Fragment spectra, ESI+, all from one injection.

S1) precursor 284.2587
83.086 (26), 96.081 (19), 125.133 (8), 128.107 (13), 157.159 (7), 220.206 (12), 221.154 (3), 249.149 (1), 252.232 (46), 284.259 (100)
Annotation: Ion C17H34NO2+, likely [M+H]+ of C17H33NO2; structure open. Confidence 0.82. Retention time: 8.3 min.
Peaks:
- 284.259 C17H34NO2+ (precursor)
- 252.232 C16H30NO+ loss of CH4O
- 220.206 C15H26N+ loss of C2H8O2
- 157.159 C10H21O+
- 128.107 C7H14NO+
- 125.133 C9H17+
- 96.081 C6H10N+
- 83.086 C6H11+

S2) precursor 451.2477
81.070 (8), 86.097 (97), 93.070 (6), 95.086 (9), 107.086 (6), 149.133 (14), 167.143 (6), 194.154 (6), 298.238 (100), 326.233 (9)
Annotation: Ranked ion formulas (unconfirmed): C20H39N2O7S+, score 0.11. Low-mass fragments fit 167.143 C11H19O+, 149.133 C11H17+, 107.086 C8H11+, 95.086 C7H11+, 93.070 C7H9+, 86.097 C5H12N+, 81.070 C6H9+. Retention time: 8.4 min.

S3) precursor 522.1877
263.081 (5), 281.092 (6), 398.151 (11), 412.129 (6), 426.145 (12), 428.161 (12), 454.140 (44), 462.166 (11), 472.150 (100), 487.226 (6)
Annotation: Ion C27H28N3O8+, likely [M+H]+ of C27H27N3O8; structure open. Confidence 0.86. Retention time: 8.4 min.
Peaks:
- 472.150 C26H22N3O6+ loss of CH6O2
- 462.166 C25H24N3O6+ loss of C2H4O2
- 454.140 C26H20N3O5+ loss of CH8O3
- 428.161 C25H22N3O4+ loss of C2H6O4
- 426.145 C25H20N3O4+ loss of C2H8O4
- 412.129 C24H18N3O4+
- 398.151 C26H22O4+•
- 281.092 C16H13N2O3+
- 263.081 C16H11N2O2+

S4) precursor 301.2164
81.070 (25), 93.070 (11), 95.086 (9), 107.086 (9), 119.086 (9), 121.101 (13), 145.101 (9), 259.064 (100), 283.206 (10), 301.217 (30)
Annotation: Composition C20H29O2+; not identified further. Retention time: 8.4 min.

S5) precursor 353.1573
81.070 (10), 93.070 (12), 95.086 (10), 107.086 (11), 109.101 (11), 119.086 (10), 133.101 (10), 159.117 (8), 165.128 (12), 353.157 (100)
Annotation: Ion C16H26NaO7+, likely [M+Na]+ of C16H26O7; structure open. Confidence 0.78. Retention time: 8.7 min.
Peaks:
- 353.157 C16H26NaO7+ (precursor)
- 165.128 C11H17O+
- 159.117 C12H15+
- 133.101 C10H13+
- 119.086 C9H11+
- 109.101 C8H13+
- 107.086 C8H11+
- 95.086 C7H11+
- 93.070 C7H9+
- 81.070 C6H9+

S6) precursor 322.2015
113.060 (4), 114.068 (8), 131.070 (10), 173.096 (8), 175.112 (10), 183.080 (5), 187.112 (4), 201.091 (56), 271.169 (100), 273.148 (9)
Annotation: Ion C18H28NO4+, likely [M+NH4]+ of C18H24O4; structure open. Retention time: 8.7 min.

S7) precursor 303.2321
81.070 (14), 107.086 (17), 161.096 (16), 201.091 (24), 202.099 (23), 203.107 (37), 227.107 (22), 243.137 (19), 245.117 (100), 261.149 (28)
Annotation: Composition C20H31O2+; not identified further. Retention time: 8.8 min.

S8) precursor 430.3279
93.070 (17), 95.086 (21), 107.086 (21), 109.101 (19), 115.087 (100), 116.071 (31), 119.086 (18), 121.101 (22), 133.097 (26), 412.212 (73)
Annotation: Ion C22H44N3O5+, likely [M+H]+ of C22H43N3O5; structure open. Confidence 0.82. Retention time: 8.8 min.
Peaks:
- 133.097 C5H13N2O2+
- 119.086 C9H11+
- 116.071 C5H10NO2+
- 115.087 C5H11N2O+
- 109.101 C8H13+
- 107.086 C8H11+
- 95.086 C7H11+
- 93.070 C7H9+
Candidates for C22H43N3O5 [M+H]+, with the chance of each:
- CCCCCCCCCCCCC(O)CC(=O)NCC(=O)NC(CCCN)C(=O)O (in silico): 12%
- other: 88%

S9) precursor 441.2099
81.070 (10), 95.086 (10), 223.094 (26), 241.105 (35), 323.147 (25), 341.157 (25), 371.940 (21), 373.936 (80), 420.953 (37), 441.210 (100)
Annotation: Ion C20H34NaO9+, likely [M+Na]+ of C20H34O9; structure open. A better scan would help confirm this. Confidence 0.91. Retention time: 8.9 min.
Peaks:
- 441.210 C20H34NaO9+ (precursor)
- 341.157 C15H26NaO7+
- 323.147 C15H24NaO6+
- 241.105 C10H18NaO5+
- 223.094 C10H16NaO4+
- 95.086 C7H11+
- 81.070 C6H9+

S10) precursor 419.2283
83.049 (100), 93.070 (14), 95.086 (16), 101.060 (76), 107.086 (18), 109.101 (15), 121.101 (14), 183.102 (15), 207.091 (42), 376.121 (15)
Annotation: Tentative composition C20H35O9+. Another ion of the same compound would help confirm this. Confidence 0.58. Retention time: 8.9 min.
Peaks:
- 183.102 C10H15O3+
- 109.101 C8H13+
- 107.086 C8H11+
- 101.060 C5H9O2+
- 95.086 C7H11+
- 93.070 C7H9+
- 83.049 C5H7O+

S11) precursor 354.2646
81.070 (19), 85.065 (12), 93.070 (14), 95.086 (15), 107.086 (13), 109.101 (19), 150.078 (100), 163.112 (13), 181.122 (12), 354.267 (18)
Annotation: Tentative composition C20H36NO4+. The call may need more than this one scan. Confidence 0.59. Retention time: 9.0 min.
Peaks:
- 354.267 C20H36NO4+ (precursor)
- 181.122 C11H17O2+
- 163.112 C11H15O+
- 109.101 C8H13+
- 107.086 C8H11+
- 95.086 C7H11+
- 93.070 C7H9+
- 85.065 C5H9O+
- 81.070 C6H9+

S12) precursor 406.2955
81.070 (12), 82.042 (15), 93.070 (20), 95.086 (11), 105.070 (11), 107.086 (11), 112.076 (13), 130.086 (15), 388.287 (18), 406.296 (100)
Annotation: Ion C24H40NO4+, likely [M+H]+ of C24H39NO4; structure open. Confidence 0.84. Retention time: 9.1 min.
Peaks:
- 406.296 C24H40NO4+ (precursor)
- 130.086 C6H12NO2+
- 112.076 C6H10NO+
- 107.086 C8H11+
- 105.070 C8H9+
- 95.086 C7H11+
- 93.070 C7H9+
- 81.070 C6H9+
Candidates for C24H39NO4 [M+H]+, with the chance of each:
- CC12CCC3C(CCC4CC(=O)C(=CN(CCO)CCO)CC43C)C1CCC2O: 19%
- other: 81%

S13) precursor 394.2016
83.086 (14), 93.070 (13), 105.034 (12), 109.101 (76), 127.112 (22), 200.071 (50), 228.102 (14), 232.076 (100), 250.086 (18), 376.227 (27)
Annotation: Tentative composition C24H28NO4+. Another ion of the same compound would help confirm this. Confidence 0.90. Retention time: 9.1 min.
Peaks:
- 250.086 C16H12NO2+
- 232.076 C16H10NO+
- 228.102 C14H14NO2+
- 200.071 C12H10NO2+
- 127.112 C8H15O+
- 109.101 C8H13+
- 105.034 C7H5O+
- 93.070 C7H9+
- 83.086 C6H11+

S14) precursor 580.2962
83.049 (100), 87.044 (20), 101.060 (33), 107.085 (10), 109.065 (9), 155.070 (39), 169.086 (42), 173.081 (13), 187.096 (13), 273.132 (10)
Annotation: Ion C26H46NO13+, likely [M+NH4]+ of C26H42O13; structure open. Confidence 0.79. Retention time: 9.2 min.
Peaks:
- 187.096 C9H15O4+
- 173.081 C8H13O4+
- 169.086 C9H13O3+
- 155.070 C8H11O3+
- 109.065 C7H9O+
- 107.085 C8H11+
- 101.060 C5H9O2+
- 87.044 C4H7O2+
- 83.049 C5H7O+

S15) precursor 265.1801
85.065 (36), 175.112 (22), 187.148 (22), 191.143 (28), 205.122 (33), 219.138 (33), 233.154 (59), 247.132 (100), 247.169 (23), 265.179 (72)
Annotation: Composition C16H25O3+; not identified further. Confidence 1.00. Retention time: 9.2 min.
Peaks:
- 265.179 C16H25O3+ (precursor)
- 247.169 C16H23O2+ loss of H2O
- 233.154 C15H21O2+ loss of CH4O
- 219.138 C14H19O2+ loss of C2H6O
- 205.122 C13H17O2+ loss of C3H8O
- 191.143 C13H19O+ loss of C3H6O2
- 187.148 C14H19+ loss of C2H6O3
- 175.112 C12H15O+ loss of C4H10O2
- 85.065 C5H9O+

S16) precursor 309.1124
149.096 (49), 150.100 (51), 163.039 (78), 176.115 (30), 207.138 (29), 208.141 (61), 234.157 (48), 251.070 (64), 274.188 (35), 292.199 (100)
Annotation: Ion C19H17O4+, likely [M+H]+ of C19H16O4; structure open. Retention time: 9.3 min.

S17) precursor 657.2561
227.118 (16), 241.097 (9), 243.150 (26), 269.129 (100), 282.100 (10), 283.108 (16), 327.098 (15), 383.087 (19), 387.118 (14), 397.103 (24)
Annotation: Ranked ion formulas (unconfirmed): C35H37N4O9+, score 0.09. Retention time: 9.5 min.

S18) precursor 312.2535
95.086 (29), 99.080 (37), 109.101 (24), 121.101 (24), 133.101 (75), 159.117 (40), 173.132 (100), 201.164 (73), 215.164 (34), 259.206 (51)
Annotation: Composition C18H34NO3+; not identified further. Confidence 0.94. Retention time: 9.6 min.
Peaks:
- 259.206 C18H27O+ loss of 2 H2O + NH3
- 215.164 C12H23O3+ loss of C6H11N
- 201.164 C15H21+
- 159.117 C12H15+
- 133.101 C10H13+
- 109.101 C8H13+
- 99.080 C6H11O+
- 95.086 C7H11+

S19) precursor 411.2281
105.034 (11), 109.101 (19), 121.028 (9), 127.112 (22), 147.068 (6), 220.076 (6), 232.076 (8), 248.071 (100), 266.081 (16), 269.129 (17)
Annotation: Ranked ion formulas (unconfirmed): C24H31N2O4+, score 0.33. Low-mass fragments fit 127.112 C8H15O+, 109.101 C8H13+. Retention time: 9.6 min.

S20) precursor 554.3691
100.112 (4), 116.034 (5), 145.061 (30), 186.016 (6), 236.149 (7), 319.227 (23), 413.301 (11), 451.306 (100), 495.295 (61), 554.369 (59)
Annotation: Precursor loses C3H9N to 495.295. Low-mass fragments fit 145.061 C5H9N2O3+. Retention time: 9.6 min.

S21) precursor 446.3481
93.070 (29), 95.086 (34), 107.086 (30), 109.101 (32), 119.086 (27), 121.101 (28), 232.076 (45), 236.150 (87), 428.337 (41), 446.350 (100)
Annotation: Tentative composition C24H48NO6+. Confidence 0.87. Retention time: 10.1 min.
Peaks:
- 446.350 C24H48NO6+ (precursor)
- 428.337 C24H46NO5+ loss of H2O
- 236.150 C10H22NO5+
- 119.086 C9H11+
- 109.101 C8H13+
- 107.086 C8H11+
- 95.086 C7H11+
- 93.070 C7H9+
Candidates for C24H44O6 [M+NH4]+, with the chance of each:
- Sorbitan monooleate, CCCCCCCCC=CCCCCCCCC(=O)OCC(O)C1OCC(O)C1O: 24%
- other: 76%

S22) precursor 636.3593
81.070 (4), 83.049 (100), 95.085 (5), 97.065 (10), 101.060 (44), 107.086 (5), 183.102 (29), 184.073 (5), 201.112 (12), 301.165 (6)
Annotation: Ion C30H54NO13+, likely [M+NH4]+ of C30H50O13; structure open. Confidence 0.78. Retention time: 10.1 min.
Peaks:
- 301.165 C15H25O6+
- 201.112 C10H17O4+
- 183.102 C10H15O3+
- 107.086 C8H11+
- 101.060 C5H9O2+
- 97.065 C6H9O+
- 95.085 C7H11+
- 83.049 C5H7O+
- 81.070 C6H9+

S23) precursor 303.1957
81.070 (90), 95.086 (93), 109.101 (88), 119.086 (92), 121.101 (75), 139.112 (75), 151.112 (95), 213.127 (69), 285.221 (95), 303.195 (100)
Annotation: Composition C19H27O3+; not identified further. Confidence 1.00. Retention time: 10.1 min.
Peaks:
- 303.195 C19H27O3+ (precursor)
- 213.127 C15H17O+ loss of C4H10O2
- 151.112 C10H15O+
- 139.112 C9H15O+
- 119.086 C9H11+
- 109.101 C8H13+
- 95.086 C7H11+
- 81.070 C6H9+

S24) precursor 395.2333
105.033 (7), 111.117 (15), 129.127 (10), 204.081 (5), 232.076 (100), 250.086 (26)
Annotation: Composition C24H31N2O3+; not identified further. Much of the strong signal is not assigned to this ion. Retention time: 10.2 min.

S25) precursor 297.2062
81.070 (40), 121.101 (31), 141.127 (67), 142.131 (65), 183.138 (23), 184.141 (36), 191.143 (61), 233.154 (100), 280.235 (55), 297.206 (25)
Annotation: Tentative composition C17H29O4+. Confidence 0.89. Retention time: 10.3 min.
Peaks:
- 297.206 C17H29O4+ (precursor)
- 233.154 C15H21O2+ loss of C2H8O2
- 191.143 C13H19O+
- 183.138 C11H19O2+
- 141.127 C9H17O+
- 81.070 C6H9+
Candidates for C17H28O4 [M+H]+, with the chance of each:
- 10-Deoxymethynolide, CCC1OC(=O)C(C)C(O)C(C)CC(C)C(=O)C=CC1C: 20%
- CCOC1OC(=O)C2C1CC1(C)C(O)CCC(C)(C)C21C: 3%
- other: 77%

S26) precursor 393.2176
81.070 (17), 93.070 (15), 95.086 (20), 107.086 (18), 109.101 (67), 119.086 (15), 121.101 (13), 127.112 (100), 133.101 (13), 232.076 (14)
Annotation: Ranked ion formulas (unconfirmed): C24H29N2O3+, score 0.80. Top candidate: [M+H]+ of C24H28N2O3. Under C24H29N2O3+: peaks explained: 232.076 C16H10NO+, 133.101 C10H13+, 127.112 C8H15O+, 119.086 C9H11+, 109.101 C8H13+, 107.086 C8H11+, 95.086 C7H11+, 93.070 C7H9+, 81.070 C6H9+. Retention time: 10.4 min.

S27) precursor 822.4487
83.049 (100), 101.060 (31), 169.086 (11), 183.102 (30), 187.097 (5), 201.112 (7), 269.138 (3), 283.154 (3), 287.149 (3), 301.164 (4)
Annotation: Tentative composition C39H68NO17+. Confidence 0.51. Retention time: 10.5 min.
Peaks:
- 201.112 C10H17O4+
- 187.097 C9H15O4+
- 183.102 C10H15O3+
- 169.086 C9H13O3+
- 101.060 C5H9O2+
- 83.049 C5H7O+

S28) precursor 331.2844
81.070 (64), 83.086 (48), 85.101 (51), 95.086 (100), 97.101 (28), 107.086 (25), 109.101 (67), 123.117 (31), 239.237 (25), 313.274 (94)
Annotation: Probably MG 16:0, C19H38O4, as [M+H]+. Confidence 0.80. Retention time: 10.5 min.
Peaks:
- 313.274 C19H37O3+ loss of H2O
- 239.237 C16H31O+ loss of C3H8O3
- 123.117 C9H15+
- 109.101 C8H13+
- 107.086 C8H11+
- 97.101 C7H13+
- 95.086 C7H11+
- 85.101 C6H13+
- 83.086 C6H11+
- 81.070 C6H9+

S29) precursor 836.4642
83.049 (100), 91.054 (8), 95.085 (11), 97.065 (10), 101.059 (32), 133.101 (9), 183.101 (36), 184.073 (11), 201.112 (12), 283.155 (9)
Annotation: Tentative composition C40H70NO17+. Confidence 0.58. Retention time: 10.6 min.
Peaks:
- 201.112 C10H17O4+
- 184.073 C9H12O4+•
- 183.101 C10H15O3+
- 133.101 C10H13+
- 101.059 C5H9O2+
- 97.065 C6H9O+
- 95.085 C7H11+
- 91.054 C7H7+
- 83.049 C5H7O+

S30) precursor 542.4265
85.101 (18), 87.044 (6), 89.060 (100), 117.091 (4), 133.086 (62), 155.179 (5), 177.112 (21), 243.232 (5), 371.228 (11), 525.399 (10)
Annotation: [M+NH4]+ of C27H56O9; a weak lead is CCCCCCCCCCCOCCOCCOCCOCCOCCOCCOCCOCCO or something close to it. Confidence 0.52. Retention time: 10.6 min.
Peaks:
- 525.399 C27H57O9+ loss of NH3
- 371.228 C16H35O9+
- 243.232 C15H31O2+
- 177.112 C8H17O4+
- 155.179 C11H23+
- 133.086 C6H13O3+
- 117.091 C6H13O2+
- 89.060 C4H9O2+
- 87.044 C4H7O2+
- 85.101 C6H13+
Candidates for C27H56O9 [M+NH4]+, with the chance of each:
- CCCCCCCCCCCOCCOCCOCCOCCOCCOCCOCCOCCO: 52%
- other: 48%

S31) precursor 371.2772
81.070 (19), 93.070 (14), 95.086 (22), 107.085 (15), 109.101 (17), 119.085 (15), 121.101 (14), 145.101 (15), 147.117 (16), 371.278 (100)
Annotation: Ion C19H40NaO5+, likely [M+Na]+ of C19H40O5; structure open. Likely class: Organooxygen compounds. Another ion of the same compound would help confirm this. Confidence 0.90. Retention time: 10.7 min.
Peaks:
- 371.278 C19H40NaO5+ (precursor)
- 147.117 C11H15+
- 145.101 C11H13+
- 119.085 C9H11+
- 109.101 C8H13+
- 107.085 C8H11+
- 95.086 C7H11+
- 93.070 C7H9+
- 81.070 C6H9+

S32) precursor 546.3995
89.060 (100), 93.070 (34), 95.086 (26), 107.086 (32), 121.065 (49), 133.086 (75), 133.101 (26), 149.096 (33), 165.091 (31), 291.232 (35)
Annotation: [M+NH4]+ of C29H52O8; a weak lead is CCCCCCCCCc1ccc(OCCOCCOCCOCCOCCOCCOCCO)cc1 or something close to it. Confidence 0.52. Retention time: 10.7 min.
Peaks:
- 291.232 C19H31O2+
- 165.091 C10H13O2+
- 149.096 C10H13O+
- 133.101 C10H13+
- 121.065 C8H9O+
- 107.086 C8H11+
- 95.086 C7H11+
- 93.070 C7H9+
Candidates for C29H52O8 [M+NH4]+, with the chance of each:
- CCCCCCCCCc1ccc(OCCOCCOCCOCCOCCOCCOCCO)cc1: 23%
- CCCCCCC(C)(C)c1ccc(OCCOCCOCCOCCOCCOCCOCCO)cc1: 11%
- CCCCCCCCCc1ccccc1OCCOCCOCCOCCOCCOCCOCCO: 5%
- CCC(C)CCC(CC)c1ccc(OCCOCCOCCOCCOCCOCCOCCO)cc1: 4%
- other: 57%

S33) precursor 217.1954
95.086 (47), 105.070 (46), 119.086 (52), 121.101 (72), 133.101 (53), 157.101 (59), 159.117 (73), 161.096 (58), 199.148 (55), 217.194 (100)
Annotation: Tentative composition C16H25+. Confidence 0.83. Retention time: 10.8 min.
Peaks:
- 217.194 C16H25+ (precursor)
- 159.117 C12H15+ loss of C4H10
- 133.101 C10H13+ loss of C6H12
- 119.086 C9H11+ loss of C7H14
- 105.070 C8H9+
- 95.086 C7H11+

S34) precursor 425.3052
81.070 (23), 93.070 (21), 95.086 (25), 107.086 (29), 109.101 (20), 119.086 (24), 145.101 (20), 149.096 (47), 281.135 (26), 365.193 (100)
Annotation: Composition C28H41O3+; not identified further. Confidence 1.00. Retention time: 10.8 min.
Peaks:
- 149.096 C10H13O+
- 145.101 C11H13+
- 119.086 C9H11+
- 109.101 C8H13+
- 107.086 C8H11+
- 95.086 C7H11+
- 93.070 C7H9+
- 81.070 C6H9+

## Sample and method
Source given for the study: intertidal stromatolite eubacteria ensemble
Acquired on: Q Exactive
Material: pool water (dissolved organic matter)
Setting: stromatolite barrage pool
Method: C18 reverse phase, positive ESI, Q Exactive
Site: S10
Dataset: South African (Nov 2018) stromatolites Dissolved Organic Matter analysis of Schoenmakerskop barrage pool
